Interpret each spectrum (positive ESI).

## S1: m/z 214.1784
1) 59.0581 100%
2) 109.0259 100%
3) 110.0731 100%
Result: Composition C12H24NO2+; not identified further. This scan alone may not settle the call. Some main peaks are unassigned, so the spectrum may be mixed. The spectrum may be mixed. It comes off at 579 s.

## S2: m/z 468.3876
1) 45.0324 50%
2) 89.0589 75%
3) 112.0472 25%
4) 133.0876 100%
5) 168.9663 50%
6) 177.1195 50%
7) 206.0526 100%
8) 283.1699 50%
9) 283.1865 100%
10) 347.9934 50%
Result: Ion formula probably C24H54NO7+. This scan alone may not settle the call. Some main peaks are unassigned, so the spectrum may be mixed. The spectrum may be mixed. It comes off at 578 s.

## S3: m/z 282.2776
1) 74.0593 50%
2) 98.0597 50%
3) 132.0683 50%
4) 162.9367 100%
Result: Ion formula probably C18H36NO+. Some main peaks are unassigned, so the spectrum may be mixed. The spectrum may be mixed. It comes off at 577 s.

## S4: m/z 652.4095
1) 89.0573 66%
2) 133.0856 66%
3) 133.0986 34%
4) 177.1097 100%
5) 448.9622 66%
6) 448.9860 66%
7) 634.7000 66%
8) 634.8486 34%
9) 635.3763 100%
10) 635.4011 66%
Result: Ion formula probably C28H62NO15+. Some main peaks are unassigned, so the spectrum may be mixed. The spectrum may be mixed. It comes off at 589 s.

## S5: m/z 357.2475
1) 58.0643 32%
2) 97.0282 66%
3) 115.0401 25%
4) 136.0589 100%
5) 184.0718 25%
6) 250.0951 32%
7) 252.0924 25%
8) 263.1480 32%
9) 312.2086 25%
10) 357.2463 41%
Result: Small ions: 58.0643 C3H8N+. No confident formula. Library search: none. It comes off at 543 s.

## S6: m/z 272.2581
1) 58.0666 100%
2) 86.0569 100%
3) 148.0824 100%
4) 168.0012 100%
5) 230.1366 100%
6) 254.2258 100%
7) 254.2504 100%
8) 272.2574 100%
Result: Ion formula probably C16H34NO2+. It comes off at 582 s.

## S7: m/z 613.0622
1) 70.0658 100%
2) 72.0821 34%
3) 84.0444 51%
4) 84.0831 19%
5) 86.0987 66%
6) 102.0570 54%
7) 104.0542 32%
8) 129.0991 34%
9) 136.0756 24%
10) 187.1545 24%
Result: Small ions: 84.0444 C4H6NO+, 70.0658 C4H8N+. Commonly read as 84.0444 (glutamate or glutamine fragment), 70.0658 (proline immonium), though other structures fit. No confident formula. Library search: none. It comes off at 522 s.

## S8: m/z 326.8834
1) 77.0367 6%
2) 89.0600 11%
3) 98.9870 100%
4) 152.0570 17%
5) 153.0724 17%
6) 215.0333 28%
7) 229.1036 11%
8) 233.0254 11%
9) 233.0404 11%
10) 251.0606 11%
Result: Small ions: 89.0600 C4H9O2+. No confident formula. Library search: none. The spectrum may be mixed. It comes off at 587 s.

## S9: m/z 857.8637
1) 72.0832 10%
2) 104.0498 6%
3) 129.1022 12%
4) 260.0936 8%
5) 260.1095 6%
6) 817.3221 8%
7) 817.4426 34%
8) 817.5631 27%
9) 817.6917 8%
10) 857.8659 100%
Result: Small ions: 104.0498 C7H6N+. No confident formula. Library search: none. The spectrum may be mixed. It comes off at 526 s.

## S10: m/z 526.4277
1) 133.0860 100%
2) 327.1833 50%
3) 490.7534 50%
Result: Likely formula C27H56O8 ([M+NH4]+, ion C27H60NO8+). This scan alone may not settle the call. Estimated probability 0.83. The spectrum may be mixed. It comes off at 577 s.
Structure candidates for C27H56O8 [M+NH4]+, most likely first: CCCCCCCCCCCCCOCCOCCOCCOCCOCCOCCOCCO: 0.21 | CCCCCCCCCCCC(C)OCCOCCOCCOCCOCCOCCOCCO (in silico): 0.05 | something else: 0.74

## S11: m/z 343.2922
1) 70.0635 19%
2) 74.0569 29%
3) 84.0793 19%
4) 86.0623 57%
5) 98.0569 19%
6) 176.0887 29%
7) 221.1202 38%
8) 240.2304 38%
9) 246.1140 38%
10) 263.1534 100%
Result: Small ions: 84.0793 C5H10N+, 70.0635 C4H8N+. Commonly read as 84.0793 (lysine or pipecolate immonium), 70.0635 (proline immonium), though other structures fit. No confident formula. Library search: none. The spectrum may be mixed. It comes off at 577 s.

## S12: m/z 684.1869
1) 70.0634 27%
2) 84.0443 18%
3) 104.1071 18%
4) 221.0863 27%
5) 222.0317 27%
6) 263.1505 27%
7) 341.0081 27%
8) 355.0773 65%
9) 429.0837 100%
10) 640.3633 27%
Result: Small ions: 104.1071 C5H14NO+, 84.0443 C4H6NO+. Commonly read as 104.1071 (choline), 84.0443 (glutamate or glutamine fragment), though other structures fit. No confident formula. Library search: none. It comes off at 542 s.

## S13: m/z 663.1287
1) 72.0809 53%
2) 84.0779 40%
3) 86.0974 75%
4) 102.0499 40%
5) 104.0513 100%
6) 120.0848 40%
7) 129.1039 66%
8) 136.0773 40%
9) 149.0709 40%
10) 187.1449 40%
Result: Small ions: 86.0974 C5H12N+, 72.0809 C4H10N+. Commonly read as 86.0974 (leucine or isoleucine immonium), though other structures fit. No confident formula. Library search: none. The spectrum may be mixed. It comes off at 522 s.

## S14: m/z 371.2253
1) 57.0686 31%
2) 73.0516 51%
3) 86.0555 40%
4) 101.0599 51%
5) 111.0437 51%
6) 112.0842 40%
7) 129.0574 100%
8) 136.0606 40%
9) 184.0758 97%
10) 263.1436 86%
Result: Small ions: 57.0686 C4H9+. No confident formula. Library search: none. It comes off at 546 s.

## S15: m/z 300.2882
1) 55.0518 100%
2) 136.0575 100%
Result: Ion formula probably C18H38NO2+. This scan alone may not settle the call. Some main peaks are unassigned, so the spectrum may be mixed. The spectrum may be mixed. It comes off at 586 s.

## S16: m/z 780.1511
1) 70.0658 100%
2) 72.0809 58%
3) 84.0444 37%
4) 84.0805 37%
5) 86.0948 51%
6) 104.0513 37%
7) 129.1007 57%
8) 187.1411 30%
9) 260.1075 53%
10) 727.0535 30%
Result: Small ions: 86.0948 C5H12N+, 84.0805 C5H10N+, 84.0444 C4H6NO+, 72.0809 C4H10N+, 70.0658 C4H8N+. Commonly read as 86.0948 (leucine or isoleucine immonium), 84.0805 (lysine or pipecolate immonium), 84.0444 (glutamate or glutamine fragment), though other structures fit. No confident formula. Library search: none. The spectrum may be mixed. It comes off at 521 s.

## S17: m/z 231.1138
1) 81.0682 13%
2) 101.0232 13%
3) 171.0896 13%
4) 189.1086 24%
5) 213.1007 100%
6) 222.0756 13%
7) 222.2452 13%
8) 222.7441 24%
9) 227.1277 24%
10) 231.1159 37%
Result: Formula candidates: C13H15N2O2+ (score 0.26, explains 15%). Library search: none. It comes off at 587 s.

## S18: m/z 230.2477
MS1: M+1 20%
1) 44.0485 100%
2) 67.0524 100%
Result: Likely formula C14H31NO ([M+H]+, ion C14H32NO+). This scan alone may not settle the call. Estimated probability 0.74. It comes off at 588 s.
Fragment ions: 44.0485 C2H6N+

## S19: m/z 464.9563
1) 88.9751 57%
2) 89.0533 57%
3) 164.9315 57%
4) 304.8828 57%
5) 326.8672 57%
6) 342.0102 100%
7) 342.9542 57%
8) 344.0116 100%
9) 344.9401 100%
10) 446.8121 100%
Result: [M+H]+ of C13H4Cl2F6N4O4; best candidate, uncertain: Fluazinam, O=[N+]([O-])c1cc(C(F)(F)F)c(Cl)c([N+](=O)[O-])c1Nc1ncc(C(F)(F)F)cc1Cl. Some main peaks are unassigned, so the spectrum may be mixed. The spectrum may be mixed. It comes off at 595 s.

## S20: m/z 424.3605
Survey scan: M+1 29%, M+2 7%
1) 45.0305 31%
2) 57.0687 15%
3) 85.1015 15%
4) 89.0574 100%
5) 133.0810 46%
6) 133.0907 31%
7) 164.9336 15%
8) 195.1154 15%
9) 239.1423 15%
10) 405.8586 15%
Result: Ion formula probably C22H50NO6+. This scan alone may not settle the call. Some main peaks are unassigned, so the spectrum may be mixed. It comes off at 586 s.

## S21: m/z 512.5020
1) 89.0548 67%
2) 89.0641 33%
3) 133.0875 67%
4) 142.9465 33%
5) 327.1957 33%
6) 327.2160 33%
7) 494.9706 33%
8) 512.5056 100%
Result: Ion formula probably C32H66NO3+. The call may need more than this one scan. Some main peaks are unassigned, so the spectrum may be mixed. It comes off at 580 s.

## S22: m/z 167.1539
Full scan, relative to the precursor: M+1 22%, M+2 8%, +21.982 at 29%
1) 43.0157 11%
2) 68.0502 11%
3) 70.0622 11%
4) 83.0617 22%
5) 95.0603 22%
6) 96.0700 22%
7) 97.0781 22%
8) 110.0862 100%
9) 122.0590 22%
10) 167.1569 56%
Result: Small ions: 95.0603 C5H7N2+, 83.0617 C4H7N2+, 68.0502 C4H6N+. No confident formula. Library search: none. It comes off at 590 s.

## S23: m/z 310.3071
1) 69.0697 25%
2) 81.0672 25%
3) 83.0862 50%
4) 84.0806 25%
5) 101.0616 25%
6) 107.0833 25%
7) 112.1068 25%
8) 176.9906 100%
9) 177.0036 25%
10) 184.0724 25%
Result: Small ions: 84.0806 C5H10N+, 83.0862 C6H11+, 69.0697 C5H9+. Commonly read as 84.0806 (lysine or pipecolate immonium), though other structures fit. No confident formula. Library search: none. The spectrum may be mixed. It comes off at 577 s.

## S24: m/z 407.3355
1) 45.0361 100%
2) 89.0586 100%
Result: Ion formula probably C22H47O6+. This ion alone may not settle the call. Estimated probability 0.68. The spectrum may be mixed. It comes off at 588 s.

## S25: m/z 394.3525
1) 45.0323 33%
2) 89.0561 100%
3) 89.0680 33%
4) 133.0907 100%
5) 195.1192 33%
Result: Composition C21H48NO5+; not identified further. This scan alone may not settle the call. Some main peaks are unassigned, so the spectrum may be mixed. It comes off at 582 s.

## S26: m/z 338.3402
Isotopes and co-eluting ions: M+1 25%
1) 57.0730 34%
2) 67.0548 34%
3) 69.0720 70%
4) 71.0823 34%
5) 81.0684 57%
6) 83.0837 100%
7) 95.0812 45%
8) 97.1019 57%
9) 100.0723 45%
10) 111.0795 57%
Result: Composition C22H44NO+; not identified further. Some main peaks are unassigned, so the spectrum may be mixed. It comes off at 577 s.

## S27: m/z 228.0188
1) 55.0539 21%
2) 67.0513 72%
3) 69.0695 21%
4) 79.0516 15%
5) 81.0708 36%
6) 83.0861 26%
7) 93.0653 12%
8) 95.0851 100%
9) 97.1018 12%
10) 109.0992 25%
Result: No confident formula. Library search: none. The spectrum may be mixed. It comes off at 620 s.

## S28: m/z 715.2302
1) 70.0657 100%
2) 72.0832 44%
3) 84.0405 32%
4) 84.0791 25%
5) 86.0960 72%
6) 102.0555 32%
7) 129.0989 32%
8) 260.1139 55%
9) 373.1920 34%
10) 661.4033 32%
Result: Small ions: 102.0555 C4H8NO2+, 86.0960 C5H12N+, 70.0657 C4H8N+. Commonly read as 86.0960 (leucine or isoleucine immonium), 70.0657 (proline immonium), though other structures fit. No confident formula. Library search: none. The spectrum may be mixed. It comes off at 524 s.

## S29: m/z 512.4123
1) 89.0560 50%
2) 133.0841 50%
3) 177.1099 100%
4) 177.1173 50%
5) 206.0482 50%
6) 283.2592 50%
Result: Ion formula probably C26H58NO8+. Some main peaks are unassigned, so the spectrum may be mixed. The spectrum may be mixed. It comes off at 584 s.

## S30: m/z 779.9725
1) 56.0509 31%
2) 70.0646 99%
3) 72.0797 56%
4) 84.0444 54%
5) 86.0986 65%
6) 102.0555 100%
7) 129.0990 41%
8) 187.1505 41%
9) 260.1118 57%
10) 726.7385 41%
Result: Small ions: 102.0555 C4H8NO2+, 84.0444 C4H6NO+, 72.0797 C4H10N+, 70.0646 C4H8N+. Commonly read as 84.0444 (glutamate or glutamine fragment), 70.0646 (proline immonium), though other structures fit. No confident formula. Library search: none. The spectrum may be mixed. It comes off at 526 s.

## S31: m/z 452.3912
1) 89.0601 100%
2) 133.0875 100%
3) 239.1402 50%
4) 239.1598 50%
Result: Composition C24H54NO6+; not identified further. This scan alone may not settle the call. Estimated probability 0.96. The spectrum may be mixed. It comes off at 580 s.

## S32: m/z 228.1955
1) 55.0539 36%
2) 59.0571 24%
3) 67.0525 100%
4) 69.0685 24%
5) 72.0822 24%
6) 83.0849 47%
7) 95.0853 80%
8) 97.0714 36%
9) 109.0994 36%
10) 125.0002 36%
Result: Ion formula probably C13H26NO2+. Some main peaks are unassigned, so the spectrum may be mixed. The spectrum may be mixed. It comes off at 578 s.

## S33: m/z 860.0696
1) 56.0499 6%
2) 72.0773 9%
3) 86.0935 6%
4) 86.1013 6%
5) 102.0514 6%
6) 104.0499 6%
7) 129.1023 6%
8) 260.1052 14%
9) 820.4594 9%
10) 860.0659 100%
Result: Small ions: 104.0499 C7H6N+, 56.0499 C3H6N+. No confident formula. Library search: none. It comes off at 521 s.

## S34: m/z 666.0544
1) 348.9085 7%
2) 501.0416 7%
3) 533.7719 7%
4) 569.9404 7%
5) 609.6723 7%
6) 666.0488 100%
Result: Likely inorganic or metal-containing ion. Estimated probability 0.65. The spectrum may be mixed. It comes off at 613 s.

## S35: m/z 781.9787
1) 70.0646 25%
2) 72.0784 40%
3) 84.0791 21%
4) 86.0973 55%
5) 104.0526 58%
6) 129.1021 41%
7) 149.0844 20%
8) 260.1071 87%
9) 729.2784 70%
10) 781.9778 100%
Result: Small ions: 86.0973 C5H12N+, 70.0646 C4H8N+. Commonly read as 86.0973 (leucine or isoleucine immonium), 70.0646 (proline immonium), though other structures fit. No confident formula. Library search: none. The spectrum may be mixed. It comes off at 522 s.

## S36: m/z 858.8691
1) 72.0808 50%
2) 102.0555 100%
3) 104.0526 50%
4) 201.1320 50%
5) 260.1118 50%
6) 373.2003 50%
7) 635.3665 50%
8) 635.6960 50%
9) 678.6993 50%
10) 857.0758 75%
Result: Small ions: 102.0555 C4H8NO2+, 72.0808 C4H10N+. No confident formula. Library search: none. The spectrum may be mixed. It comes off at 528 s.

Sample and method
Organism or sample type: Homo sapiens
Acquired on: ABI Sciex 6600 TripleTOF
This injection: genotype: wild type; material: Cultured cells; strain: PLC/PRF/5 (PLC) hepatocellular carcinoma cell line; chromatography: HILIC; ACQUITY UPLC BEH Amide (100 x 2.1mm,1.7um)
Title: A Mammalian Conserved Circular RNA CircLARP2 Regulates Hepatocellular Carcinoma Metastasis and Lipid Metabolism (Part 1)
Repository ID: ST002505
